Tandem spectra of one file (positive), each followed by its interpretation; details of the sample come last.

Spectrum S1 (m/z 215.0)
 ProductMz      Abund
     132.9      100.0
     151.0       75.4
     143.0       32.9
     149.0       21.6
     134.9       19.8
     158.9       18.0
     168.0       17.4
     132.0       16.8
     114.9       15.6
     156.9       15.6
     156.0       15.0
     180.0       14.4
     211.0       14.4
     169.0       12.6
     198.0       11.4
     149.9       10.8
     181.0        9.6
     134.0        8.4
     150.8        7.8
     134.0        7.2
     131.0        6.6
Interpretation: Reads as inorganic or metal-containing ion. Retention time: 3.8 min.

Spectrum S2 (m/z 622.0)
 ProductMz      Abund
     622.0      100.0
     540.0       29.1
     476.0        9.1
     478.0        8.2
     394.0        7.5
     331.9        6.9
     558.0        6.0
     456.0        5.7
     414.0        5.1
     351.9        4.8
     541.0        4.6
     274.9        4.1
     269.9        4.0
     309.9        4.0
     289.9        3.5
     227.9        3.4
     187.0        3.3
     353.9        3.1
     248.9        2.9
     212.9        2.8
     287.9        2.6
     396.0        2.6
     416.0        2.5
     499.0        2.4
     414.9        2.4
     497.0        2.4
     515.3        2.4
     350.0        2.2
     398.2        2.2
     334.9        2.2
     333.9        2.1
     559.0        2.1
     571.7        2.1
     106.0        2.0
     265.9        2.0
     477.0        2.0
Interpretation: Reads as inorganic or metal-containing ion. Retention time: 3.8 min.

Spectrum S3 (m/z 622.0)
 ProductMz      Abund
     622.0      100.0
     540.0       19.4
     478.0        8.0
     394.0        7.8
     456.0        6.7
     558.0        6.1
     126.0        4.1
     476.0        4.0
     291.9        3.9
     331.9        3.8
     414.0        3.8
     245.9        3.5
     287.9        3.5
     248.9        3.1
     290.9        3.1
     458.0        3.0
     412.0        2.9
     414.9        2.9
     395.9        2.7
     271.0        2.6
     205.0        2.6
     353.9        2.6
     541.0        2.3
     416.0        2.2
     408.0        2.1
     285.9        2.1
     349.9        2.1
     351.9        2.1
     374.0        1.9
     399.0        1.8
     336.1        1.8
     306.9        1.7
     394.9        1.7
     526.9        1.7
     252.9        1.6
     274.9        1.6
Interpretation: Reads as inorganic or metal-containing ion. Retention time: 3.8 min.

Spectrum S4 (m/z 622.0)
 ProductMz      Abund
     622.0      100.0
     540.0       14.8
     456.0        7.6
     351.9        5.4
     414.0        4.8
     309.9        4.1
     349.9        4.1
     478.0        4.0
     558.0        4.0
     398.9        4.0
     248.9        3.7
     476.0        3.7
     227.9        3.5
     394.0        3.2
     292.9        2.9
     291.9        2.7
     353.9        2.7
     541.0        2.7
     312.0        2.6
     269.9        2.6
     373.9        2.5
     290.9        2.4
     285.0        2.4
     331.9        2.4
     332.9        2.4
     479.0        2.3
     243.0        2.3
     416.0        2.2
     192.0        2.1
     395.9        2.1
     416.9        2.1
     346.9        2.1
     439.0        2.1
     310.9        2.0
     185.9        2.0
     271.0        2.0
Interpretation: Reads as inorganic or metal-containing ion. Retention time: 3.8 min.

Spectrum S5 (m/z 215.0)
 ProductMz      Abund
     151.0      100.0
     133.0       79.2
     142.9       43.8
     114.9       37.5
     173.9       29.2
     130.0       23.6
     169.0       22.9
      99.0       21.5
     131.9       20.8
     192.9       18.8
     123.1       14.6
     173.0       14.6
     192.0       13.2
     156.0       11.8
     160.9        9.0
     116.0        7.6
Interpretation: Reads as inorganic or metal-containing ion. Retention time: 3.8 min.

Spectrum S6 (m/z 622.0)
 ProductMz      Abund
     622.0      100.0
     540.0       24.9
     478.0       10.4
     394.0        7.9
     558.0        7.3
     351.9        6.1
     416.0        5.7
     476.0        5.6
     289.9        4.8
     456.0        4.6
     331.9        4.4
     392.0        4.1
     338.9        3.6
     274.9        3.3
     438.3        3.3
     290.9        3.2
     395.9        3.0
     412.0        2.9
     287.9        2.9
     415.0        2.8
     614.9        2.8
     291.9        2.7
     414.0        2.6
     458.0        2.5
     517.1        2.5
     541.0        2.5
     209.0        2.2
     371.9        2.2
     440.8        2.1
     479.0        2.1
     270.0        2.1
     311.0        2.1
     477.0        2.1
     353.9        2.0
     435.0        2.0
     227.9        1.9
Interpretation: Reads as inorganic or metal-containing ion. Retention time: 3.8 min.

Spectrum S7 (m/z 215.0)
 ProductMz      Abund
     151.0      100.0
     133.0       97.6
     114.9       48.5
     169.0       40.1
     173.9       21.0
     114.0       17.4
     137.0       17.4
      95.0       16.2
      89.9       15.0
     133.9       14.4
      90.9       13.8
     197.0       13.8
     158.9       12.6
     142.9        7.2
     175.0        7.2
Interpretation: Reads as inorganic or metal-containing ion. Retention time: 3.9 min.

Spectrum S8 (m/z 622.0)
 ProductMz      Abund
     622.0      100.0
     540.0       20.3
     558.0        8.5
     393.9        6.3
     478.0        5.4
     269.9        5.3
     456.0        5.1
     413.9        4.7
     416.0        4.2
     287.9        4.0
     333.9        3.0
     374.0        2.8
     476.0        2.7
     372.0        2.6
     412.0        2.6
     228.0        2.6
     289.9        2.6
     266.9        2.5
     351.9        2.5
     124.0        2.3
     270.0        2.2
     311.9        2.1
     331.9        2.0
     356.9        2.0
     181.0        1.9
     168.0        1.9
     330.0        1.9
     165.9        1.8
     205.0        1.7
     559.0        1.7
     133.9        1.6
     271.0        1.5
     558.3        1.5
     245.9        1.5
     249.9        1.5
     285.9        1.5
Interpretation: Reads as inorganic or metal-containing ion. Retention time: 3.9 min.

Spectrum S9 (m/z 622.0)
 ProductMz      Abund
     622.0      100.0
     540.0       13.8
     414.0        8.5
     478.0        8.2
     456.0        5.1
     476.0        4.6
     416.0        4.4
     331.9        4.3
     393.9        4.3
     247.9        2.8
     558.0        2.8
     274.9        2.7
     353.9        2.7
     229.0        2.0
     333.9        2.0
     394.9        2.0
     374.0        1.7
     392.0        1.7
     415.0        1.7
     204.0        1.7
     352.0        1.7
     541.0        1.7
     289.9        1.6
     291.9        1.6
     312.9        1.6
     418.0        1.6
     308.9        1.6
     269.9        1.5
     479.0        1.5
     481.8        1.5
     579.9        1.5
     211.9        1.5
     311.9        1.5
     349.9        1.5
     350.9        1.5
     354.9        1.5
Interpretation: Reads as inorganic or metal-containing ion. Retention time: 3.9 min.

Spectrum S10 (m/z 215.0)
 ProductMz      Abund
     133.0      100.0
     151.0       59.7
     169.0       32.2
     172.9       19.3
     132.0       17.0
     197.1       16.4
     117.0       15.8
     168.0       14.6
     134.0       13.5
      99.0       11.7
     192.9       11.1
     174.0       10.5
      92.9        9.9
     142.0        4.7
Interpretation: Reads as inorganic or metal-containing ion. Retention time: 3.9 min.

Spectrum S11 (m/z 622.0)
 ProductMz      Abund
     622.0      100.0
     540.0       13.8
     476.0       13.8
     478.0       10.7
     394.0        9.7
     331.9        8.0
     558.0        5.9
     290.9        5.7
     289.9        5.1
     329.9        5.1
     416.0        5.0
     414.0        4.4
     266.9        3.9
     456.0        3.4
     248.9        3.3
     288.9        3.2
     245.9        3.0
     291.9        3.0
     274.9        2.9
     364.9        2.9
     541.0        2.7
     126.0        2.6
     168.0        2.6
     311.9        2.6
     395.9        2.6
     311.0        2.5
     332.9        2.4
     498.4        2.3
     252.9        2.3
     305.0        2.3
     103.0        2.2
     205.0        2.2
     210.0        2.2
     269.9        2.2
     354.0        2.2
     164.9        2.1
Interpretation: Reads as inorganic or metal-containing ion. Retention time: 3.9 min.

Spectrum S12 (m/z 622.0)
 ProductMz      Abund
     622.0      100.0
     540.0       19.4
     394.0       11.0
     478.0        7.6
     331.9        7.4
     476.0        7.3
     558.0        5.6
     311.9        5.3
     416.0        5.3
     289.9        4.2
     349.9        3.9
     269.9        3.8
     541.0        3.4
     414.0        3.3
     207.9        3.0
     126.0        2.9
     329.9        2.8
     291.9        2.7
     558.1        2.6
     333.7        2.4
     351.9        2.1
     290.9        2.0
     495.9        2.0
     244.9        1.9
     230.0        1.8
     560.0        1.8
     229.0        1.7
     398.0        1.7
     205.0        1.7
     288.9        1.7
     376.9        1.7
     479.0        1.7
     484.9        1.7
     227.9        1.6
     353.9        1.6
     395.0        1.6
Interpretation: Reads as inorganic or metal-containing ion. Retention time: 3.9 min.

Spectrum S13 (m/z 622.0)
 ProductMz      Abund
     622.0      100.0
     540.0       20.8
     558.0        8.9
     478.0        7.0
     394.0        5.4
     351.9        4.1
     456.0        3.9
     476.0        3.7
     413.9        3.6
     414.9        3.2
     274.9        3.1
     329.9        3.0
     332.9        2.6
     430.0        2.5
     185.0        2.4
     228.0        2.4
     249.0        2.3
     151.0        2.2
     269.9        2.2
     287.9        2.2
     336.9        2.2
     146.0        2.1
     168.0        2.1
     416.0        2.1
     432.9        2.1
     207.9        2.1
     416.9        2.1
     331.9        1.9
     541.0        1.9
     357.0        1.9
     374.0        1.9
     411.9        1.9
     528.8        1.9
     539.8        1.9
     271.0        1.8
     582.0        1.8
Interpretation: Reads as inorganic or metal-containing ion. Retention time: 4.0 min.

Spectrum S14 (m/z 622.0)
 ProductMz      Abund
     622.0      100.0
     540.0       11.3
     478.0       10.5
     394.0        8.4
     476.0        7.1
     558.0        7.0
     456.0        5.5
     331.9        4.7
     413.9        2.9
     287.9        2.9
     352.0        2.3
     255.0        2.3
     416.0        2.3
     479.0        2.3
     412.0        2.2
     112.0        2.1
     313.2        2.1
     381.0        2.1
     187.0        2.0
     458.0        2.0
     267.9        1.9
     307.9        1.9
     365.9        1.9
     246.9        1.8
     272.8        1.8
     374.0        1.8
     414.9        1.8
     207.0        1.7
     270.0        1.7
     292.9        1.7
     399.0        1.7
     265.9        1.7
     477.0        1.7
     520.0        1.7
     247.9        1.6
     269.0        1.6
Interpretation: Reads as inorganic or metal-containing ion. Retention time: 4.0 min.

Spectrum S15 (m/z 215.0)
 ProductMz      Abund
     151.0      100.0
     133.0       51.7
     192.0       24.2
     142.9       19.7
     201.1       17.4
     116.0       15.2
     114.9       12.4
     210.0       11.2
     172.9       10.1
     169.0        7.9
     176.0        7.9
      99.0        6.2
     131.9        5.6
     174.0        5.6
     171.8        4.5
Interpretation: Reads as inorganic or metal-containing ion. This scan alone may not settle the call. Retention time: 4.0 min.

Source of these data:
MS platform: microTOF LC
Run type: blank
Method: microTOF LC
Study: Freshwater Cyanobacteria Crudes and Fractions University of Hawaii at Manoa
